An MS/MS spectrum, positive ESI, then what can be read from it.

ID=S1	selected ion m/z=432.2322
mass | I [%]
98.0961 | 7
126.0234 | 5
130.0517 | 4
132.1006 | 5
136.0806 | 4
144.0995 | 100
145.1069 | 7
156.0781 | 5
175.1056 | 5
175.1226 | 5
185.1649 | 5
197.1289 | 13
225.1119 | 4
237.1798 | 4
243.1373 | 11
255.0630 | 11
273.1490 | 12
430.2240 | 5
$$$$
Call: Fragments with one fitting formula: 145.1069 C5H13N4O+, 98.0961 C6H12N+. Retention 3.1 min.

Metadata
Source given for the study: animalia
Mass spectrometer: maXis
Preparation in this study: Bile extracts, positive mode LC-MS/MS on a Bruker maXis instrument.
Method: positive mode LC-MS/MS, maXis
Material: bile
Study: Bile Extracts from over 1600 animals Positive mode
